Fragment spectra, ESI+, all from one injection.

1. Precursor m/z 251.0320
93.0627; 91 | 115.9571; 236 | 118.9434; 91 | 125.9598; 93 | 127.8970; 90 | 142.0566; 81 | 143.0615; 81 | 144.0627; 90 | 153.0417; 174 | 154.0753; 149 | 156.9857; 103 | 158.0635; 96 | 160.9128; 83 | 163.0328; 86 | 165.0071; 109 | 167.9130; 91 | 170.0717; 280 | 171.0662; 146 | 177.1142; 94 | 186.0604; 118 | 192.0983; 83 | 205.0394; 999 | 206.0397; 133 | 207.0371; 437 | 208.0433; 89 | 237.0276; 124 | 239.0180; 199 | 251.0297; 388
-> Likely formula C10H7ClN4O2 ([M+H]+, ion C10H8ClN4O2+). It comes off at 2.4 min.

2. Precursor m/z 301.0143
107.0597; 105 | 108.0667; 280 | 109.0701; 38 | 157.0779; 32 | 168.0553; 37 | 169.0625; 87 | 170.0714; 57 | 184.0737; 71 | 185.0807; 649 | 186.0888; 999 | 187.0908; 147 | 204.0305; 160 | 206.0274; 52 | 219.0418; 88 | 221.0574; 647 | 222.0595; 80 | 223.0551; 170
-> Mass differences fit SO3 to 221.0574. Formula candidates: C10H10ClN4O3S+ (66% of fragment height). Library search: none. It comes off at 0.5 min.

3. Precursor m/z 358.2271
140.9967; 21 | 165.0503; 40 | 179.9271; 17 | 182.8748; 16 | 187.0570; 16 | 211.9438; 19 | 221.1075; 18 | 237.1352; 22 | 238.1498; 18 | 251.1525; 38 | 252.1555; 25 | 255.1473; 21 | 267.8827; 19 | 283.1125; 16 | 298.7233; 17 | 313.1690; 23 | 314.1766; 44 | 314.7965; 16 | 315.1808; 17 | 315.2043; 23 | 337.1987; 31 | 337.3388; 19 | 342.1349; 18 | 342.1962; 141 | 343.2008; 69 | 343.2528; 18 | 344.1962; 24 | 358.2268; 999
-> Tentative composition C24H28N3+. It comes off at 4.6 min.

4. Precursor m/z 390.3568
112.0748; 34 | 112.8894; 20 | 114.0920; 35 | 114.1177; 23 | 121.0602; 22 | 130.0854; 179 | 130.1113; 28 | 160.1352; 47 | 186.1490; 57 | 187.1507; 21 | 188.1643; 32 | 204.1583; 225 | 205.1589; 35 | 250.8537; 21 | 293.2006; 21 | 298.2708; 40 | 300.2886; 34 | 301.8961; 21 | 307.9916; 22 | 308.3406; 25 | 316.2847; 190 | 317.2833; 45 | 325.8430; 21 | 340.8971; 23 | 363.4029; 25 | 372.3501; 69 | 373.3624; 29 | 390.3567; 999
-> Formula candidates: C22H48NO4+ (59% of fragment height). The first would be C22H47NO4 as [M+H]+. Under C22H48NO4+: fragment formulas: 316.2847 C18H38NO3+, 300.2886 C18H38NO2+, 204.1583 C10H22NO3+, 188.1643 C10H22NO2+, 186.1490 C10H20NO2+, 130.0854 C6H12NO2+, 114.0920 C6H12NO+, 112.0748 C6H10NO+. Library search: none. It comes off at 6.1 min.

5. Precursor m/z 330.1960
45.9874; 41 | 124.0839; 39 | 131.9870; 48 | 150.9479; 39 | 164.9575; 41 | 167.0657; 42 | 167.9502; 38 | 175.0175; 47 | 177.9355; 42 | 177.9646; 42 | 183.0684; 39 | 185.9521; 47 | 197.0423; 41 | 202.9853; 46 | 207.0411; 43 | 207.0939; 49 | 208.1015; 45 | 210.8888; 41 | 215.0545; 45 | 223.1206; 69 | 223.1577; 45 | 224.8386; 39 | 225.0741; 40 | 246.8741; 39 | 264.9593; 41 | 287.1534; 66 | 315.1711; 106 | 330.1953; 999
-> Tentative composition C22H24N3+. It comes off at 3.9 min.

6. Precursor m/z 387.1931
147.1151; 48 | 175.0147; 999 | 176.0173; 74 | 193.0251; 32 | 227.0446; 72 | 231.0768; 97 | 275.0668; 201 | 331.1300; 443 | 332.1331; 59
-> Tentative composition C19H32O6P+. Estimated probability 0.66. It comes off at 4.8 min.
Fragment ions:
- 331.1300 C15H24O6P+ (C4H8 lost)
- 275.0668 C11H16O6P+
- 231.0768 C10H16O4P+
- 227.0446 C10H12O4P+
- 175.0147 C6H8O4P+
- 147.1151 C11H15+
Structure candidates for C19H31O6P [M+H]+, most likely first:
- CC(C)(C)c1ccc(OP2(=O)OCC(CO)(CO)CO2)c(C(C)(C)C)c1 (in silico), p=18%
- none of these, p=82%

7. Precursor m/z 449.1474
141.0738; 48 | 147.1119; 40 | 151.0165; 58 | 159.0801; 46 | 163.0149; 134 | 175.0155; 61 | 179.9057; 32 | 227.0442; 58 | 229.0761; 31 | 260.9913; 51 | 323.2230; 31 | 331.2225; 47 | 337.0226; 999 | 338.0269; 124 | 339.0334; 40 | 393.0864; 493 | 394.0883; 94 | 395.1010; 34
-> Tentative composition C19H31O8P2+. This scan alone may not settle the call. Estimated probability 0.71. It comes off at 4.1 min.
Fragment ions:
- 393.0864 C15H23O8P2+ (C4H8 lost)
- 337.0226 C11H15O8P2+
- 260.9913 C5H11O8P2+
- 227.0442 C10H12O4P+
- 175.0155 C6H8O4P+
- 163.0149 C5H8O4P+
- 159.0801 C11H11O+
Structure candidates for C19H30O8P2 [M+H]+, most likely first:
- CC(C)(C)c1ccc(OP2(=O)OCC3(COP(=O)(O)OC3)CO2)c(C(C)(C)C)c1, p=32%
- none of these, p=68%

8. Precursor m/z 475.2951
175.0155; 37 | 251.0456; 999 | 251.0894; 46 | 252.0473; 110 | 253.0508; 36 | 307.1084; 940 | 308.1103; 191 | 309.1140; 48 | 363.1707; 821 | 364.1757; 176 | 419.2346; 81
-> Likely formula C28H43O4P ([M+H]+, ion C28H44O4P+). Estimated probability 0.88. It comes off at 8.1 min.
Fragment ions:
- 419.2346 C24H36O4P+ (C4H8 lost)
- 363.1707 C20H28O4P+
- 307.1084 C16H20O4P+
- 251.0456 C12H12O4P+
Structure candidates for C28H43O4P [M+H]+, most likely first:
- bis(2,4-ditert-butylphenyl) hydrogen phosphate, CC(C)(C)c1ccc(OP(=O)(O)Oc2ccc(C(C)(C)C)cc2C(C)(C)C)c(C(C)(C)C)c1, p=30%
- bis(2,6-ditert-butylphenyl) hydrogen phosphate, CC(C)(C)c1cccc(C(C)(C)C)c1OP(=O)(O)Oc1c(C(C)(C)C)cccc1C(C)(C)C, p=7%
- CC(C)(C)CC(C)(C)c1ccc(OP(=O)(O)Oc2ccc(C(C)(C)CC(C)(C)C)cc2)cc1, p=4%
- bis(3,5-ditert-butylphenyl) hydrogen phosphate, CC(C)(C)c1cc(OP(=O)(O)Oc2cc(C(C)(C)C)cc(C(C)(C)C)c2)cc(C(C)(C)C)c1, p=3%
- none of these, p=56%

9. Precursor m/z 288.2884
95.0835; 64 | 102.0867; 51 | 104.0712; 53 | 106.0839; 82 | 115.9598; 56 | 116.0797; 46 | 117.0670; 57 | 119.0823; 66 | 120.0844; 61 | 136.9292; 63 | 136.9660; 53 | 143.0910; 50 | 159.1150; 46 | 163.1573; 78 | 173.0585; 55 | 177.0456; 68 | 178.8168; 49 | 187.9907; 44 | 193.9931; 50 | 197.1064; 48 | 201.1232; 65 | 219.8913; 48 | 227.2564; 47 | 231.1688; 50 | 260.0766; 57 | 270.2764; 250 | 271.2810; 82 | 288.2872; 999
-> Tentative composition C17H38NO2+. It comes off at 4.6 min.

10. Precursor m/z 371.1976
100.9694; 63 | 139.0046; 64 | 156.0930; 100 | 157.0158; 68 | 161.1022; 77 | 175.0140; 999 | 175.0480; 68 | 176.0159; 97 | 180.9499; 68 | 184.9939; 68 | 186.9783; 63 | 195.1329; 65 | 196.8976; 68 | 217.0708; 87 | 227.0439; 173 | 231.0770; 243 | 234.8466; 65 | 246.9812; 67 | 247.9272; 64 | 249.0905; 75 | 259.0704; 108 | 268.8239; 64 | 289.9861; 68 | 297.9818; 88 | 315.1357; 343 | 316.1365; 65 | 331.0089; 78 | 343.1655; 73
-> Tentative composition C19H32O5P+. This scan alone may not settle the call. Estimated probability 0.74. It comes off at 5.8 min.
Fragment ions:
- 343.1655 C17H28O5P+ (C2H4 lost)
- 315.1357 C15H24O5P+ (C4H8 lost)
- 259.0704 C11H16O5P+
- 231.0770 C10H16O4P+
- 186.9783 C6H4O5P+
- 175.0140 C6H8O4P+

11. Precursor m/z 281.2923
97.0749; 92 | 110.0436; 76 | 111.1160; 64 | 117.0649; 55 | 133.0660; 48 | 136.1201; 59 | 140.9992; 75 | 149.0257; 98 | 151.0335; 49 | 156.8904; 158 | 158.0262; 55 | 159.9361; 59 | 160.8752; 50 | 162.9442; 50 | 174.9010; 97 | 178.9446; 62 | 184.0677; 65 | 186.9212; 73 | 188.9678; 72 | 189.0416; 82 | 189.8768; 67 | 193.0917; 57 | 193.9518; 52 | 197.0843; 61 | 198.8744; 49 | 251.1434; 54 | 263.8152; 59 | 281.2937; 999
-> By mass alone: 111.1160 C8H15+. Formula: undetermined. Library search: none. It comes off at 6.2 min.

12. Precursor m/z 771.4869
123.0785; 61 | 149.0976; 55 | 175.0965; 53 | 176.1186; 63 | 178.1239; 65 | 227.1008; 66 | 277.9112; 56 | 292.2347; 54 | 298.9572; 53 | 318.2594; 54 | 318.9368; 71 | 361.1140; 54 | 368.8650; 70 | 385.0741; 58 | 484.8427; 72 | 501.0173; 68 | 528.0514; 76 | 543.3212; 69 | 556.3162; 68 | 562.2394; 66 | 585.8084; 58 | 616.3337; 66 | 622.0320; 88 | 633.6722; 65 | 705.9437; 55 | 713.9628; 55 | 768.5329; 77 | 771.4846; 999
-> Tentative composition C39H72NaO13+. This ion alone may not settle the call. It comes off at 6.6 min.

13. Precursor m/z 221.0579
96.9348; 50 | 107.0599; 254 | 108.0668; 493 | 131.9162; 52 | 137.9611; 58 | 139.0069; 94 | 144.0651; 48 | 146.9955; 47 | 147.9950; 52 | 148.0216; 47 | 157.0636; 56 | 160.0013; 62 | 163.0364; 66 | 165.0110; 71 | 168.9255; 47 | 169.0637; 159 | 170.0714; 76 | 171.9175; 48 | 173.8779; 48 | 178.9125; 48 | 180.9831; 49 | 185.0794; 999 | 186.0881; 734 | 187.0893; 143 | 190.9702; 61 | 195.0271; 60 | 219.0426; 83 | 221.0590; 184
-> Likely formula C10H9ClN4 ([M+H]+, ion C10H10ClN4+). This scan alone may not settle the call. Estimated probability 0.75. It comes off at 0.5 min.
Fragment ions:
- 221.0590 precursor
- 170.0714 C10H8N3+ (H2ClN lost)
- 107.0599 C6H7N2+

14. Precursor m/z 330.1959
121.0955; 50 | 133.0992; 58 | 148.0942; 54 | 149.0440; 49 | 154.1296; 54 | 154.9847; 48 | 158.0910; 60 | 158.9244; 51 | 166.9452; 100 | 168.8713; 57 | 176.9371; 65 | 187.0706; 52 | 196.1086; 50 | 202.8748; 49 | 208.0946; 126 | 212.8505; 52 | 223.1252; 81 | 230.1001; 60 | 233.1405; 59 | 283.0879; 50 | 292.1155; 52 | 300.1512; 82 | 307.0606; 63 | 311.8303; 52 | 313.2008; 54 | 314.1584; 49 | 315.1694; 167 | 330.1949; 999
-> [M+H]+ of C22H23N3; best candidate, uncertain: new fuchsin free base, CC1=CC(=C(c2ccc(N)c(C)c2)c2ccc(N)c(C)c2)C=CC1=N. It comes off at 3.9 min.

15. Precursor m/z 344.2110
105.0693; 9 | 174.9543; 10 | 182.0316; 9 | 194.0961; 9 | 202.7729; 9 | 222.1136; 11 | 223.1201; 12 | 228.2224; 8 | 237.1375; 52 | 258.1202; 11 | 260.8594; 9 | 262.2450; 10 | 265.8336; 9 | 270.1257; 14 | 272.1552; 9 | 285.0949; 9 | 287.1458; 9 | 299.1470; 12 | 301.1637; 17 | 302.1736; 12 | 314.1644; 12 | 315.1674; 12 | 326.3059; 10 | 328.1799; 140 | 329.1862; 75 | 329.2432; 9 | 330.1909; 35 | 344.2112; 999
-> Likely formula C23H25N3 ([M+H]+, ion C23H26N3+). Estimated probability 0.85. It comes off at 4.2 min.
Fragment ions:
- 344.2112 precursor
- 328.1799 C22H22N3+ (CH4 lost)
- 314.1644 C21H20N3+ (C2H6 lost)
- 270.1257 C20H16N+ (C3H10N2 lost)
- 237.1375 C16H17N2+
- 194.0961 C14H12N+
- 105.0693 C8H9+
Structure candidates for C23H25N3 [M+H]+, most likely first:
- Methyl violet 2B free base, CN(C)c1ccc(C(=C2C=CC(=N)C=C2)c2ccc(N(C)C)cc2)cc1, p=38%
- none of these, p=62%

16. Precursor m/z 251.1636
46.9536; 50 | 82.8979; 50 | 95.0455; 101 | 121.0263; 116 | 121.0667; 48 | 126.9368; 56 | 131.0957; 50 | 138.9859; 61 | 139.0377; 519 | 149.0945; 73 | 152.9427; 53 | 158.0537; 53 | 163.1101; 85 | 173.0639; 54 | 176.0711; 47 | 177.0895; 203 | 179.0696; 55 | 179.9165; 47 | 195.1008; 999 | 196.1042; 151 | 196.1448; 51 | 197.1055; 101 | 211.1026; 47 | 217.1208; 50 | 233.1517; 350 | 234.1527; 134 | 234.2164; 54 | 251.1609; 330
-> [M+H]+ of C15H22O3; best candidate, uncertain: 3,5-Di-Tert-Butyl-4-Hydroxybenzoic Acid, CC(C)(C)c1cc(C(=O)O)cc(C(C)(C)C)c1O. Estimated probability 0.68. It comes off at 5.1 min.
Fragment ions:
- 251.1609 precursor
- 233.1517 C15H21O2+ (H2O lost)
- 217.1208 C14H17O2+ (CH6O lost)
- 195.1008 C11H15O3+ (C4H8 lost)
- 179.0696 C10H11O3+ (C5H12 lost)
- 177.0895 C11H13O2+ (C4H10O lost)
- 163.1101 C11H15O+ (C4H8O2 lost)
- 149.0945 C10H13O+
- 139.0377 C7H7O3+
Structure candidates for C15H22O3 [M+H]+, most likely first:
- 3,5-Di-Tert-Butyl-4-Hydroxybenzoic Acid, CC(C)(C)c1cc(C(=O)O)cc(C(C)(C)C)c1O, p=68%
- none of these, p=32%

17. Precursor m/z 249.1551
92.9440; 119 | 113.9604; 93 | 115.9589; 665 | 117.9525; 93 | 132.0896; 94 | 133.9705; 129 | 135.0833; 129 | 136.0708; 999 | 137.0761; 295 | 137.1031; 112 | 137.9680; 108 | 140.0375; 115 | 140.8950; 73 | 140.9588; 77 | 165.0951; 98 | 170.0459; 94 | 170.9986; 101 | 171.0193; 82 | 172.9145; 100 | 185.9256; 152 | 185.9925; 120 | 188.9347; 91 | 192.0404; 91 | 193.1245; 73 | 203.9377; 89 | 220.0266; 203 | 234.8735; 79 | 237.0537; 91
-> Tentative composition C12H22N2NaO2+. This scan alone may not settle the call. Much of the strong signal is not assigned to this ion. It comes off at 1.0 min.

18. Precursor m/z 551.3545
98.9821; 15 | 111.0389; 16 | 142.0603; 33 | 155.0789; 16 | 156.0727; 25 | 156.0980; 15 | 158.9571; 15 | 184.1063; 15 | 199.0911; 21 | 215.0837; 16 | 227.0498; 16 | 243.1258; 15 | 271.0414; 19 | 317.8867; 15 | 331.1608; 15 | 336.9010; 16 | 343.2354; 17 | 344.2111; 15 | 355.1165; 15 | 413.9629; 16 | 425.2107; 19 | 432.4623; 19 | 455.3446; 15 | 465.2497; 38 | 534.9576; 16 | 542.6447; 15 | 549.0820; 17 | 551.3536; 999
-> The ion is C29H52NaO8+. This ion alone may not settle the call. It comes off at 6.8 min.

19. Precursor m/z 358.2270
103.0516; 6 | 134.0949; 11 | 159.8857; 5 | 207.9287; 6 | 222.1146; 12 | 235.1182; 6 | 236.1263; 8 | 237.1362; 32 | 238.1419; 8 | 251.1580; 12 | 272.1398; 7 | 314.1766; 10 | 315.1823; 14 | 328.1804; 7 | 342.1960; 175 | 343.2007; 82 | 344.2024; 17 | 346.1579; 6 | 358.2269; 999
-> [M]+ of C24H28N3; a weak lead is CNc1ccc(C(=C2C=CC(=[N+](C)C)C=C2)c2ccc(N(C)C)cc2)cc1 or something close to it. Estimated probability 0.51. It comes off at 4.6 min.
Fragment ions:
- 358.2269 precursor
- 342.1960 C23H24N3+ (CH4 lost)
- 315.1823 C22H23N2+ (C2H5N lost)
- 237.1362 C16H17N2+
- 134.0949 C9H12N+
Structure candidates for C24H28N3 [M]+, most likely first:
- CNc1ccc(C(=C2C=CC(=[N+](C)C)C=C2)c2ccc(N(C)C)cc2)cc1, p=35%
- none of these, p=65%

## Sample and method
Organism or sample type: Homo sapiens
Instrument: maXis
Study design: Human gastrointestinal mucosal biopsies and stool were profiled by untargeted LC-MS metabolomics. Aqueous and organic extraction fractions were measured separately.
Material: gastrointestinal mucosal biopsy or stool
Method: organic extract, maXis
Title: Human dataset
